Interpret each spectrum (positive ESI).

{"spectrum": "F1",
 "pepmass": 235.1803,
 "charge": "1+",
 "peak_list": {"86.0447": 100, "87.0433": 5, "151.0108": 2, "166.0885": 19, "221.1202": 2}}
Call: Ion formula probably C14H23N2O+. Some main peaks are unassigned, so the spectrum may be mixed. It comes off at 5.5 min. Energy setting: 35.

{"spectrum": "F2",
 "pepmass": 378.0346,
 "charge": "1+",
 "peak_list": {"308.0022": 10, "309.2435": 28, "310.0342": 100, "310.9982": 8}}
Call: Reads as inorganic or metal-containing ion. This scan alone may not settle the call. Confidence 0.78. It comes off at 5.6 min. Energy setting: 35.

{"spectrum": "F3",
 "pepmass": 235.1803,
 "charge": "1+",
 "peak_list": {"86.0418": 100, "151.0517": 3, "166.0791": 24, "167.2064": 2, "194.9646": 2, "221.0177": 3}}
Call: Ion formula probably C14H23N2O+. Some main peaks are unassigned, so the spectrum may be mixed. It comes off at 5.6 min. Energy setting: 35.

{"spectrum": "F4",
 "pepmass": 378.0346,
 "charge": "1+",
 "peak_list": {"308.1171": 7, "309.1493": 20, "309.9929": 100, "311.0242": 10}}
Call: Reads as inorganic or metal-containing ion. This scan alone may not settle the call. Confidence 0.78. It comes off at 5.6 min. Energy setting: 35.

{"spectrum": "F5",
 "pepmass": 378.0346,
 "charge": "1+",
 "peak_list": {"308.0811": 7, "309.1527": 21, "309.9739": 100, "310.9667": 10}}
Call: Reads as inorganic or metal-containing ion. This scan alone may not settle the call. Confidence 0.78. It comes off at 5.6 min. Energy setting: 35.

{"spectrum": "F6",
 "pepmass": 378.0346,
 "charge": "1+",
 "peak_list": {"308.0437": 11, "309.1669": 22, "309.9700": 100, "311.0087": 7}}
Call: Reads as inorganic or metal-containing ion. This scan alone may not settle the call. Confidence 0.78. It comes off at 5.7 min. Energy setting: 35.

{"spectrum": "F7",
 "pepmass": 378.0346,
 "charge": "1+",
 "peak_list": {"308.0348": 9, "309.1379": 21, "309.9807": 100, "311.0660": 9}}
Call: Reads as inorganic or metal-containing ion. This scan alone may not settle the call. Confidence 0.78. It comes off at 5.7 min. Energy setting: 35.

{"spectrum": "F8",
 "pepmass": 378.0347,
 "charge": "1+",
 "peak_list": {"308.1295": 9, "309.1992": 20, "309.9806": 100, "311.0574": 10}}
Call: Reads as inorganic or metal-containing ion. This scan alone may not settle the call. Confidence 0.78. It comes off at 5.8 min. Energy setting: 35.

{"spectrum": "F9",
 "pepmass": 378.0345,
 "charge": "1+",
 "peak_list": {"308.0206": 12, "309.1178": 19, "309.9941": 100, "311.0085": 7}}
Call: Reads as inorganic or metal-containing ion. This scan alone may not settle the call. Confidence 0.78. It comes off at 5.8 min. Energy setting: 35.

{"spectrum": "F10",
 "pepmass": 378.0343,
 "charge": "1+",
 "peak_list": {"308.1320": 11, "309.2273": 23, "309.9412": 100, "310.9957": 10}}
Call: Reads as inorganic or metal-containing ion. This scan alone may not settle the call. Confidence 0.78. It comes off at 5.8 min. Energy setting: 35.

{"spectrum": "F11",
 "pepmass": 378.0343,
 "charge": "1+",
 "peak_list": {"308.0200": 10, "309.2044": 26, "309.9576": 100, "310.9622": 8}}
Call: Reads as inorganic or metal-containing ion. Confidence 0.80. It comes off at 5.9 min. Energy setting: 35.

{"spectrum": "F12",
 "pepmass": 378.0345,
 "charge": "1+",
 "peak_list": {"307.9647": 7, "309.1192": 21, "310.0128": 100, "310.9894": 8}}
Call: Reads as inorganic or metal-containing ion. This scan alone may not settle the call. Confidence 0.78. It comes off at 5.9 min. Energy setting: 35.

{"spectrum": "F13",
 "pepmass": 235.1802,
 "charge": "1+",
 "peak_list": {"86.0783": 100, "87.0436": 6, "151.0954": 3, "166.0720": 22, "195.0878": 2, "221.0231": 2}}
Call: Ion formula probably C14H23N2O+. Some main peaks are unassigned, so the spectrum may be mixed. It comes off at 5.9 min. Energy setting: 35.

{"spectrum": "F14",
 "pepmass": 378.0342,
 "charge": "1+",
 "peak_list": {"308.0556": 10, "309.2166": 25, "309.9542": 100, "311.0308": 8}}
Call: Reads as inorganic or metal-containing ion. Confidence 0.80. It comes off at 5.9 min. Energy setting: 35.

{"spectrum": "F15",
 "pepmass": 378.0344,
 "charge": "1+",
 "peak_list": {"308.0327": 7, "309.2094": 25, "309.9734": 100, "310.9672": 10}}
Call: Reads as inorganic or metal-containing ion. Confidence 0.65. It comes off at 6.0 min. Energy setting: 35.

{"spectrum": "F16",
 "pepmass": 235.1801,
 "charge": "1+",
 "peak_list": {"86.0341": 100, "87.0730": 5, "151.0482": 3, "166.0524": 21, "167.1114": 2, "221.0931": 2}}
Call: Ion formula probably C14H23N2O+. Some main peaks are unassigned, so the spectrum may be mixed. It comes off at 6.0 min. Energy setting: 35.

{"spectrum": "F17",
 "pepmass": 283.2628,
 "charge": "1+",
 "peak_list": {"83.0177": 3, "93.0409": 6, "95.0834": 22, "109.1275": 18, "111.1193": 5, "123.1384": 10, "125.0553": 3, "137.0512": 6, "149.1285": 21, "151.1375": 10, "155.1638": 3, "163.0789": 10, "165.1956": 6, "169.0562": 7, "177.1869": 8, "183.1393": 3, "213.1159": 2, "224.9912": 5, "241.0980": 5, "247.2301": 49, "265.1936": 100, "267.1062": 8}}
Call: Ion formula probably C18H35O2+. This spectrum alone may not be enough to confirm it. Some main peaks are unassigned, so the spectrum may be mixed. It comes off at 6.0 min. Energy setting: 35.

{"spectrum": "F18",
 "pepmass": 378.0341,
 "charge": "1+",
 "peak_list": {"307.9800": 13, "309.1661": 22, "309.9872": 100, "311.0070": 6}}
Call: Reads as inorganic or metal-containing ion. This scan alone may not settle the call. Confidence 0.78. It comes off at 6.0 min. Energy setting: 35.

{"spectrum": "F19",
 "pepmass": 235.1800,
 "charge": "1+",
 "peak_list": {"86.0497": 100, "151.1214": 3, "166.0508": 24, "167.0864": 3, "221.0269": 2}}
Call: Ion formula probably C14H23N2O+. Some main peaks are unassigned, so the spectrum may be mixed. It comes off at 6.0 min. Energy setting: 35.

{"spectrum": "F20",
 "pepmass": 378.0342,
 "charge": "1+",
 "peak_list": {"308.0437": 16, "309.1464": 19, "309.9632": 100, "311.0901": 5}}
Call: Reads as inorganic or metal-containing ion. This scan alone may not settle the call. Confidence 0.78. It comes off at 6.0 min. Energy setting: 35.

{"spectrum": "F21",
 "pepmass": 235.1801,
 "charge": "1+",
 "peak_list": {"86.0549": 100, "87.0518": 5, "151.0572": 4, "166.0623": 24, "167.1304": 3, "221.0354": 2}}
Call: Ion formula probably C14H23N2O+. Some main peaks are unassigned, so the spectrum may be mixed. It comes off at 6.0 min. Energy setting: 35.

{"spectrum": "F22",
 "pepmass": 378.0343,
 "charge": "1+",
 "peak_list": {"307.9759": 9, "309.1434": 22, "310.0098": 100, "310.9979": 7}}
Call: Reads as inorganic or metal-containing ion. This scan alone may not settle the call. Confidence 0.78. It comes off at 6.1 min. Energy setting: 35.

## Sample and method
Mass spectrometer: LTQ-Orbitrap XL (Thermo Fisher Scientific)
Sample metadata: a blank or control run
Dataset: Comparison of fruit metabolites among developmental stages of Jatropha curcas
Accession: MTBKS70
